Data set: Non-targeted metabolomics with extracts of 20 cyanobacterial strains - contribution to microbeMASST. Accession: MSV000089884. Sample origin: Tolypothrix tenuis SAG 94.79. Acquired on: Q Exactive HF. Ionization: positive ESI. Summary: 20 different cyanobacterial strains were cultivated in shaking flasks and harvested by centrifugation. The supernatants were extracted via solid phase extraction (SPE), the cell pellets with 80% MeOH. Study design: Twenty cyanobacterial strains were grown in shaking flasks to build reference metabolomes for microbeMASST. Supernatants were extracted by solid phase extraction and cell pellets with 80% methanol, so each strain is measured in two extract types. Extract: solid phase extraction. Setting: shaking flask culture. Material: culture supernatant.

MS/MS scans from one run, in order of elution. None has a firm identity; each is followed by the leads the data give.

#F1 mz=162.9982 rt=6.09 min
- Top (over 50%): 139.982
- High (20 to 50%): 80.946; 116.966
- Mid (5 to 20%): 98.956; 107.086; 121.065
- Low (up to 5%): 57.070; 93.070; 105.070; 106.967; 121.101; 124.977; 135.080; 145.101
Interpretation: Likely inorganic or metal-containing ion.

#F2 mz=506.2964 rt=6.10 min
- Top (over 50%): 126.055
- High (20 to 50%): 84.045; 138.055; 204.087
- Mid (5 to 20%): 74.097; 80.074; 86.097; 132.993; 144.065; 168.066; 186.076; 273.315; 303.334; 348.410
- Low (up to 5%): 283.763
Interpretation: C25H40N5O6+; most likely C25H39N5O6 as [M+H]+. No structure assigned. This scan alone may not settle the call.
Annotated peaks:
  204.087: C8H14NO5+
  186.076: C8H12NO4+
  168.066: C8H10NO3+
  144.065: C6H10NO3+
  138.055: C7H8NO2+
  126.055: C6H8NO2+
  86.097: C5H12N+
  84.045: C4H6NO+
  74.097: C4H12N+

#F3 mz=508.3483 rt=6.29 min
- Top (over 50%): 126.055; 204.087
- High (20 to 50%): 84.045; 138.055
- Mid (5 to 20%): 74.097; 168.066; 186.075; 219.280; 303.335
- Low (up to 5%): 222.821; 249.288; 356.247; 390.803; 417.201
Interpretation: Low-mass fragments fit 168.066 C8H10NO3+, 138.055 C7H8NO2+, 126.055 C6H8NO2+, 84.045 C4H6NO+. No formula scored well. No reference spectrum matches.

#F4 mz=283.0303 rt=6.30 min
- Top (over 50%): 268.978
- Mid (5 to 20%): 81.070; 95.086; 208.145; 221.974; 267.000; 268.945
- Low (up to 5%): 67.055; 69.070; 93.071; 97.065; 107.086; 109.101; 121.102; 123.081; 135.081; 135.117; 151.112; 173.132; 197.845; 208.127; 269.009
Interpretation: Low-mass fragments fit 81.070 C6H9+. No formula scored well. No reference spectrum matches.

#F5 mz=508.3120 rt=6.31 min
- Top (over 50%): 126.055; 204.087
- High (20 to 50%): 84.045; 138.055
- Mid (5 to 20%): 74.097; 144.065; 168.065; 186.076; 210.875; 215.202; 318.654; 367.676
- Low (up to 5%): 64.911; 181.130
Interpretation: Low-mass fragments fit 138.055 C7H8NO2+, 126.055 C6H8NO2+, 84.045 C4H6NO+, 74.097 C4H12N+. No formula scored well. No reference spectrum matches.

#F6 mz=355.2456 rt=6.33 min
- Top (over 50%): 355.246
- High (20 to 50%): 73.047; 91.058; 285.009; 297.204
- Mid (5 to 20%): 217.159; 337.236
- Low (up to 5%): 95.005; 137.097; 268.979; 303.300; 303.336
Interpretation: Likely siloxane background ion.

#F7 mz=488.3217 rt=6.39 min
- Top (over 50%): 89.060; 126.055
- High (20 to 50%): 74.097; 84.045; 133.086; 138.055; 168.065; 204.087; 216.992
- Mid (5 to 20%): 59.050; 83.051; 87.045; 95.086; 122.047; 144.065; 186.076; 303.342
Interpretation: Low-mass fragments fit 138.055 C7H8NO2+, 126.055 C6H8NO2+, 95.086 C7H11+, 89.060 C4H9O2+, 84.045 C4H6NO+, 74.097 C4H12N+. No formula scored well. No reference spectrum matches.

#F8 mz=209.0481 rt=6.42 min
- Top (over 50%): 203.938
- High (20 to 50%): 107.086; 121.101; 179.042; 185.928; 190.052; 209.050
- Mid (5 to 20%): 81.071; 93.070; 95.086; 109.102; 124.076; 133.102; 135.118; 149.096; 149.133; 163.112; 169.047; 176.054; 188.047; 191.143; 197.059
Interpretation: Likely inorganic or metal-containing ion. This scan alone may not settle the call.

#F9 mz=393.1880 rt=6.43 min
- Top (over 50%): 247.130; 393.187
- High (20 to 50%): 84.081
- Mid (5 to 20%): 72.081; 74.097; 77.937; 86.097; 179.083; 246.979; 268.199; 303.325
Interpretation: Precursor loses C6H10O4 to 247.130. Low-mass fragments fit 86.097 C5H12N+, 84.081 C5H10N+, 74.097 C4H12N+, 72.081 C4H10N+. No formula scored well. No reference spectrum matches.

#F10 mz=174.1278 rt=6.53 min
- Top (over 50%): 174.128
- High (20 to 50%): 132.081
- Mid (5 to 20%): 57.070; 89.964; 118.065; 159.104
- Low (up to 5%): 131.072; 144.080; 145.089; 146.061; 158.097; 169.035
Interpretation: [M+H]+ of C12H15N; best candidate, uncertain: 2,2,4-Trimethyl-1,2-dihydroquinoline, CC1=CC(C)(C)Nc2ccccc21.
Annotated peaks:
  174.128: C12H16N+ (precursor)
  159.104: C11H13N+•
  158.097: C11H12N+ loss of CH4
  145.089: C10H11N+•
  144.080: C10H10N+ loss of C2H6
  132.081: C9H10N+ loss of C3H6
  118.065: C8H8N+ loss of C4H8
  57.070: C4H9+
Ranked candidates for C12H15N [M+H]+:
  58% 2,2,4-Trimethyl-1,2-dihydroquinoline, CC1=CC(C)(C)Nc2ccccc21
  6% 3-tert-butyl-1H-indole, CC(C)(C)c1c[nH]c2ccccc12
  4% 2-tert-butyl-3H-indole, CC(C)(C)C1=Nc2ccccc2C1
  32% not listed

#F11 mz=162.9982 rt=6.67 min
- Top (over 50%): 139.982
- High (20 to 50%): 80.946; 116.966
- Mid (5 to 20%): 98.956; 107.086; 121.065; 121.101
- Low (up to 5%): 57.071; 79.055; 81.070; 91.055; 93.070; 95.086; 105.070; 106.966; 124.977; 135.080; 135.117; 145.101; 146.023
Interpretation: Likely inorganic or metal-containing ion.

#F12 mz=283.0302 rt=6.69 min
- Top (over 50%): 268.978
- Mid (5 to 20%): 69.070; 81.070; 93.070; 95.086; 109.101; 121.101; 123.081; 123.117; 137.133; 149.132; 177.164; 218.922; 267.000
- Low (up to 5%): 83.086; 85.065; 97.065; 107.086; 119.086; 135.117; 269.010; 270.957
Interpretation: Low-mass fragments fit 81.070 C6H9+, 69.070 C5H9+. No formula scored well. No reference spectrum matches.

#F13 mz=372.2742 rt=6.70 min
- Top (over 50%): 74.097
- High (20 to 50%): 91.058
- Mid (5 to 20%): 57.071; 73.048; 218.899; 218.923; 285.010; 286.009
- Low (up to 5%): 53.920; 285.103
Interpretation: Ion formula probably C20H38NO5+.
Annotated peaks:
  74.097: C4H12N+
  57.071: C4H9+

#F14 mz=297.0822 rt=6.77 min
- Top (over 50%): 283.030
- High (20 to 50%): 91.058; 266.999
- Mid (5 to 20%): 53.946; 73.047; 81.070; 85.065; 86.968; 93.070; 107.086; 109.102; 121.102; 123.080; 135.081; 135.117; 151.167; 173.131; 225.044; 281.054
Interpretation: Probably not a sample metabolite as such: iron adduct ion, FeC10H25O4S+.

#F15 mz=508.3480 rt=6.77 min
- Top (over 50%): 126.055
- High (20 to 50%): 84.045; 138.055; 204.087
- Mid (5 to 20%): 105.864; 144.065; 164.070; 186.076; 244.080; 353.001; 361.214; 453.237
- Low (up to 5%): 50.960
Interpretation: Tentative formulas, best first: C25H50NO9+ (67% of fragment height). Under C25H50NO9+: peaks explained: 204.087 C8H14NO5+, 186.076 C8H12NO4+, 164.070 C9H10NO2+. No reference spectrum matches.

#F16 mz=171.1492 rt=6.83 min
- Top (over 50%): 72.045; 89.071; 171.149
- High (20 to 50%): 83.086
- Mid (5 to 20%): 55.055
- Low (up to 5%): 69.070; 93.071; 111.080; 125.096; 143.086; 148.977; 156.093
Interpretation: C9H19N2O+; most likely C9H18N2O as [M+H]+. No structure assigned.
Annotated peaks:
  171.149: C9H19N2O+ (precursor)
  89.071: C3H9N2O+ loss of C6H10
  83.086: C6H11+ loss of C3H8N2O
  72.045: C3H6NO+ loss of C6H13N
  55.055: C4H7+
Ranked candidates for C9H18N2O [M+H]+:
  28% 3-Cyclohexyl-1,1-dimethylurea, CN(C)C(=O)NC1CCCCC1
  72% not listed

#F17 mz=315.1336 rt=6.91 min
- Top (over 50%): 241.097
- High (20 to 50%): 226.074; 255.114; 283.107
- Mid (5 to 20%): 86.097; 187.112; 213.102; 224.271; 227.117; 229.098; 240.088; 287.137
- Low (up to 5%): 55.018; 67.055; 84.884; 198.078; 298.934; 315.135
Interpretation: C17H19N2O4+; most likely C17H18N2O4 as [M+H]+. No structure assigned.
Annotated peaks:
  315.135: C17H19N2O4+ (precursor)
  255.114: C15H15N2O2+ loss of C2H4O2
  241.097: C14H13N2O2+ loss of C3H6O2
  229.098: C13H13N2O2+ loss of C4H6O2
  227.117: C14H15N2O+ loss of C3H4O3
  226.074: C13H10N2O2+•
  213.102: C13H13N2O+
  187.112: C13H15O+
  86.097: C5H12N+
  67.055: C5H7+
  55.018: C3H3O+
Ranked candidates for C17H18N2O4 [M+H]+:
  30% DMCM, CCc1c(C(=O)OC)ncc2[nH]c3cc(OC)c(OC)cc3c12
  24% COC(=O)C=C1c2[nH]c3cc(OC)ccc3c2CCN1C(C)=O
  4% COC(=O)CCc1ncc(OC)c2c1[nH]c1c(OC)cccc12 (in silico)
  42% not listed

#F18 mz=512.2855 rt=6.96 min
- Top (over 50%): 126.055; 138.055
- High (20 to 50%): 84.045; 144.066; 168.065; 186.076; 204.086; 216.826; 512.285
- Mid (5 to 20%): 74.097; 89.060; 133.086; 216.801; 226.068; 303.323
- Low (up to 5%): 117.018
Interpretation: Ion formula probably C26H42NO9+.
Annotated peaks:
  512.285: C26H42NO9+ (precursor)
  204.086: C8H14NO5+
  186.076: C8H12NO4+
  168.065: C8H10NO3+
  144.066: C6H10NO3+
  138.055: C7H8NO2+
  133.086: C6H13O3+
  126.055: C6H8NO2+
  117.018: C4H5O4+
  89.060: C4H9O2+
  84.045: C4H6NO+
  74.097: C4H12N+

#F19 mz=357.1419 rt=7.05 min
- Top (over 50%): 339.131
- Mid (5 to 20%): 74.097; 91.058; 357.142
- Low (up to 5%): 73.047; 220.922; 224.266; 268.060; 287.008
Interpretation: Ion formula probably C17H22N2NaO5+. This ion alone may not settle the call.

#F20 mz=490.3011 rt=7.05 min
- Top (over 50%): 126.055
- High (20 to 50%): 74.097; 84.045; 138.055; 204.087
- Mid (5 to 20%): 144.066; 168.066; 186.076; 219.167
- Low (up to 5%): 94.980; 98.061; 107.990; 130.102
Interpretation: Low-mass fragments fit 168.066 C8H10NO3+, 144.066 C6H10NO3+, 138.055 C7H8NO2+, 126.055 C6H8NO2+, 84.045 C4H6NO+, 74.097 C4H12N+. No formula scored well. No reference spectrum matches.

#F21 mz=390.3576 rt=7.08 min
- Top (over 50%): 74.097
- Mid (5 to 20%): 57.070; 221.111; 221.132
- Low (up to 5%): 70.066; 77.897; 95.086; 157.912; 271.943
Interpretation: Ion formula probably C22H48NO4+.
Annotated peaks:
  95.086: C7H11+
  74.097: C4H12N+
  70.066: C4H8N+
  57.070: C4H9+

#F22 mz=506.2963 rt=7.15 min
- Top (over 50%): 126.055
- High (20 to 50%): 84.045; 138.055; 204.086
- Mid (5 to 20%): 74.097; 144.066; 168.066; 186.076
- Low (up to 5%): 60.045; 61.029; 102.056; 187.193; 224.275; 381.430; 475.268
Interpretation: Ion formula probably C24H44NO10+. This ion alone may not settle the call.
Annotated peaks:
  204.086: C8H14NO5+
  186.076: C8H12NO4+
  168.066: C8H10NO3+
  144.066: C6H10NO3+
  138.055: C7H8NO2+
  126.055: C6H8NO2+
  84.045: C4H6NO+
  74.097: C4H12N+
